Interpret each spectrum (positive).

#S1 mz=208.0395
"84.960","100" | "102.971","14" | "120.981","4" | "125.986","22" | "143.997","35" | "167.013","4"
Likely calcium adduct ion: CaC7H10N3O2+. Estimated probability 0.80. Retention 555 s.

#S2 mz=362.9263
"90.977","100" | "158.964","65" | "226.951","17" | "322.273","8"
Likely inorganic or metal-containing ion. Estimated probability 0.80. Retention 561 s.

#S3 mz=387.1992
"83.086","5" C6H11+ | "185.154","7" C11H21O2+ | "327.178","56" C15H28NaO6+ loss of C2H4O2 | "357.188","24" C16H30NaO7+ loss of CH2O | "387.199","100" C17H32NaO8+ (precursor)
Ion formula probably C17H32NaO8+. Estimated probability 0.70. Retention 565 s.

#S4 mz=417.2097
"83.086","3" C6H11+ | "155.143","2" C10H19O+ | "185.154","4" C11H21O2+ | "215.053","4" C7H12NaO6+ | "245.063","4" | "327.178","34" C15H28NaO6+ loss of C3H6O3 | "357.189","7" C16H30NaO7+ loss of C2H4O2 | "387.199","17" C17H32NaO8+ loss of CH2O | "417.210","100" C18H34NaO9+ (precursor)
C18H34NaO9+; most likely C18H34O9 as [M+Na]+. No structure assigned. Another ion of the same compound would help confirm this. Estimated probability 0.89. Retention 566 s.

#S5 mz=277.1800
"179.107","12" C11H15O2+ loss of C6H10O | "212.947","4" | "235.169","100" C15H23O2+ loss of C2H2O | "259.116","4" | "277.180","95" C17H25O3+ (precursor)
C17H25O3+; most likely C17H24O3 as [M+H]+. No structure assigned. Estimated probability 0.74. Retention 568 s.
Candidates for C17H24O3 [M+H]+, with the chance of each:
  (3,6-ditert-butyl-2-formylphenyl) acetate, CC(=O)Oc1c(C(C)(C)C)ccc(C(C)(C)C)c1C=O (0.09)
  (2,6-ditert-butyl-4-formylphenyl) acetate, CC(=O)Oc1c(C(C)(C)C)cc(C=O)cc1C(C)(C)C (0.04)
  CC(=O)OC=C1C=C(C(C)(C)C)C(=O)C(C(C)(C)C)=C1 (0.03)
  not listed (0.84)

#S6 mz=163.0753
"105.034","100" C7H5O+ loss of C3H6O | "163.075","29" C10H11O2+ (precursor)
C10H11O2+; most likely C10H10O2 as [M+H]+. No structure assigned. Estimated probability 0.86. Retention 570 s.
Candidates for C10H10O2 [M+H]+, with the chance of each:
  Benzoylacetone, CC(=O)CC(=O)c1ccccc1 (0.30)
  Allyl benzoate, C=CCOC(=O)c1ccccc1 (0.24)
  1-(7-methoxycyclohepta-1,3,4,6-tetraen-1-yl)ethanone, COC1=CC=C=CC=C1C(C)=O (0.09)
  not listed (0.37)

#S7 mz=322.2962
"85.102","22" C6H13+ | "89.060","100" | "107.071","12" C4H11O3+ | "133.086","28" | "151.097","87" C6H15O4+ | "165.112","6" C7H17O4+ | "299.061","7" | "305.269","23" C17H37O4+ loss of NH3
Tentatively 2-[2-(2-undecoxyethoxy)ethoxy]ethanol, CCCCCCCCCCCOCCOCCOCCO or a related isomer (C17H36O4, [M+NH4]+). Likely class: Organooxygen compounds. Estimated probability 0.69. Retention 575 s.
Candidates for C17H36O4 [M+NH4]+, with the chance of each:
  2-[2-(2-undecoxyethoxy)ethoxy]ethanol, CCCCCCCCCCCOCCOCCOCCO (0.69)
  2-[2-[2-(9-methyldecoxy)ethoxy]ethoxy]ethanol, CC(C)CCCCCCCCOCCOCCOCCO (0.07)
  not listed (0.24)

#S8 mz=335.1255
"91.055","2" C7H7+ | "95.086","2" C7H11+ | "335.125","100" C19H20NaO4+ (precursor)
Ion formula probably C19H20NaO4+. This scan alone may not settle the call. Estimated probability 0.80. Retention 575 s.

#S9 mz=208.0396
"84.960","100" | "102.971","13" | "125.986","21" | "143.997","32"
Likely calcium adduct ion: CaC7H10N3O2+. Estimated probability 0.80. Retention 581 s.

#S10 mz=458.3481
"85.102","22" C6H13+ | "87.045","4" C4H7O2+ | "89.060","70" | "91.054","5" C7H7+ | "93.070","6" C7H9+ | "121.065","61" C8H9O+ | "133.086","57" | "147.081","8" C10H11O+ | "165.091","42" C10H13O2+ | "177.112","9" | "209.117","23" C12H17O3+ | "247.205","15" | "283.262","4" | "291.232","16" | "315.180","100" | "441.321","27" C25H45O6+ loss of NH3
Ion formula C25H48NO6+; adduct and structure open. Estimated probability 1.00. Retention 582 s.

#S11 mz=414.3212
"85.102","19" C6H13+ | "89.060","46" | "93.071","5" C7H9+ | "121.065","59" C8H9O+ | "133.086","21" | "147.081","4" C10H11O+ | "165.091","36" C10H13O2+ | "177.112","7" | "209.118","11" C12H17O3+ | "271.154","100" C14H23O5+ | "373.197","9" | "396.418","4" | "397.295","10" C23H41O5+ loss of NH3
C23H44NO5+; most likely C23H40O5 as [M+NH4]+. No structure assigned. Estimated probability 0.99. Retention 583 s.
Candidates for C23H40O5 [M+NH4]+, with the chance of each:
  CCCCCCC(C)(C)c1ccc(OCCOCCOCCOCCO)cc1 (0.30)
  not listed (0.70)

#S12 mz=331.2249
"81.070","10" C6H9+ | "83.086","6" C6H11+ | "85.102","4" C6H13+ | "95.086","9" C7H11+ | "97.102","8" C7H13+ | "107.086","5" C8H11+ | "109.102","7" C8H13+ | "111.117","5" C8H15+ | "141.128","4" C9H17O+ | "147.118","4" C11H15+ | "155.143","4" C10H19O+ | "171.014","11" | "172.015","4" | "240.113","4" | "245.227","8" C18H29+ loss of CH3NaO3 | "263.237","8" C18H31O+ loss of CHNaO2 | "281.248","4" | "331.225","100" C19H32NaO3+ (precursor)
Ion formula probably C19H32NaO3+. Another ion of the same compound would help confirm this. Estimated probability 0.87. Retention 584 s.

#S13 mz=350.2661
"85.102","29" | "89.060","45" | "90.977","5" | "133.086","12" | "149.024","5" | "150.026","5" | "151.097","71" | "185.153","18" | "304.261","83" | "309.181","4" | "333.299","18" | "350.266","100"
Mass differences fit CH2O2 to 304.261. Small ions: 133.086 C6H13O3+, 89.060 C4H9O2+, 85.102 C6H13+. Commonly read as 89.060 (polyethylene glycol unit), though other structures fit. Retention 591 s.

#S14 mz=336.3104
"85.102","28" C6H13+ | "89.060","100" | "90.977","20" | "107.071","4" C4H11O3+ | "117.091","4" C6H13O2+ | "133.086","26" | "151.097","66" C6H15O4+ | "158.964","15" | "226.952","8" | "319.284","24" C18H39O4+ loss of NH3 | "336.309","8" C18H42NO4+ (precursor)
[M+NH4]+ of C18H38O4; probably Triethylene Glycol Monododecyl Ether, CCCCCCCCCCCCOCCOCCOCCO or a near isomer. Likely class: Organooxygen compounds. Estimated probability 0.71. Retention 592 s.
Candidates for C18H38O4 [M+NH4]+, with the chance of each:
  Triethylene Glycol Monododecyl Ether, CCCCCCCCCCCCOCCOCCOCCO (0.71)
  2-[2-[2-(10-methylundecoxy)ethoxy]ethoxy]ethanol, CC(C)CCCCCCCCCOCCOCCOCCO (0.06)
  2-[2-[2-(3-methylundecoxy)ethoxy]ethoxy]ethanol, CCCCCCCCC(C)CCOCCOCCOCCO (0.05)
  2-[2-[2-(9-methylundecoxy)ethoxy]ethoxy]ethanol, CCC(C)CCCCCCCCOCCOCCOCCO (0.04)
  2-[2-[2-(5-methylundecoxy)ethoxy]ethoxy]ethanol, CCCCCCC(C)CCCCOCCOCCOCCO (0.03)
  not listed (0.11)

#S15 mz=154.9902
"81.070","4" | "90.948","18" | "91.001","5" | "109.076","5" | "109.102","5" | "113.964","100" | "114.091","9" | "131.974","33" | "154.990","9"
Likely iron adduct ion: FeC4H7N2O+. Estimated probability 0.92. Retention 597 s.

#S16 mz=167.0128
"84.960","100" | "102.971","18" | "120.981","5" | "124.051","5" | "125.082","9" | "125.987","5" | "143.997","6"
Likely inorganic or metal-containing ion. Estimated probability 0.80. Retention 599 s.

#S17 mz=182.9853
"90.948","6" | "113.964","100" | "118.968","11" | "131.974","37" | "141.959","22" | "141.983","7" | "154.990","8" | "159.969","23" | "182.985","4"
Likely inorganic or metal-containing ion. Estimated probability 0.80. Retention 601 s.

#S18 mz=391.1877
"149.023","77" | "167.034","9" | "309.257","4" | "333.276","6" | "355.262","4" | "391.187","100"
Formula candidates: C18H32O7P+ 0.31. Retention 602 s.

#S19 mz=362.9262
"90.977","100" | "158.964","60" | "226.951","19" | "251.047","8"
Likely salt cluster ion: C5H5O10Na6+. Estimated probability 0.94. Retention 603 s.

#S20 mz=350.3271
"85.102","39" C6H13+ | "89.060","100" | "90.977","6" | "99.117","6" C7H15+ | "107.070","5" C4H11O3+ | "117.091","6" C6H13O2+ | "133.086","17" | "141.164","5" C10H21+ | "151.097","88" C6H15O4+ | "304.261","23" | "333.300","18" C19H41O4+ loss of NH3
Tentatively 2-[2-(2-tridecoxyethoxy)ethoxy]ethanol, CCCCCCCCCCCCCOCCOCCOCCO or a related isomer (C19H40O4, [M+NH4]+). Likely class: Organooxygen compounds. Estimated probability 0.56. Retention 609 s.
Candidates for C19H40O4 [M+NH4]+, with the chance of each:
  2-[2-(2-tridecoxyethoxy)ethoxy]ethanol, CCCCCCCCCCCCCOCCOCCOCCO (0.56)
  not listed (0.44)

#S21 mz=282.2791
"81.071","26" C6H9+ | "83.086","39" C6H11+ | "95.086","29" C7H11+ | "97.065","12" C6H9O+ | "97.102","37" C7H13+ | "100.076","16" C5H10NO+ | "107.086","12" C8H11+ | "109.102","14" C8H13+ | "111.081","12" C7H11O+ | "111.117","20" C8H15+ | "114.092","16" C6H12NO+ | "121.102","27" C9H13+ | "128.107","14" C7H14NO+ | "135.117","23" C10H15+ | "149.133","16" C11H17+ | "247.242","38" | "265.252","21" | "282.279","100" C18H36NO+ (precursor)
A weak lead: FA 18:1 amide, C18H35NO, [M+H]+. Estimated probability 0.52. Retention 615 s.

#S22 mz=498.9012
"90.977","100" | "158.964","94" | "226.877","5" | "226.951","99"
Likely salt cluster ion: C7H3O10F6Na6+. Estimated probability 0.96. Retention 617 s.

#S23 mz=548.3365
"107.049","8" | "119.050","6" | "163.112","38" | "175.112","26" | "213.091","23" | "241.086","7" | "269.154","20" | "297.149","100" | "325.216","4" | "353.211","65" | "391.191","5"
Formula candidates: C34H46NO5+ 0.69. If C34H46NO5+: fragments: 391.191 C25H27O4+, 353.211 C23H29O3+, 325.216 C22H29O2+, 297.149 C19H21O3+, 269.154 C18H21O2+, 241.086 C15H13O3+, 213.091 C14H13O2+, 175.112 C12H15O+, 163.112 C11H15O+, 119.050 C8H7O+, 107.049 C7H7O+. Retention 620 s.

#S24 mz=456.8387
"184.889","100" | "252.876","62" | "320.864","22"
Likely inorganic or metal-containing ion. Estimated probability 0.80. Retention 623 s.

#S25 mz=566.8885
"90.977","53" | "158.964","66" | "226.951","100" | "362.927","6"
Likely inorganic or metal-containing ion. Estimated probability 0.80. Retention 623 s.

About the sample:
Instrument: Q Exactive
Run type: blank
Method: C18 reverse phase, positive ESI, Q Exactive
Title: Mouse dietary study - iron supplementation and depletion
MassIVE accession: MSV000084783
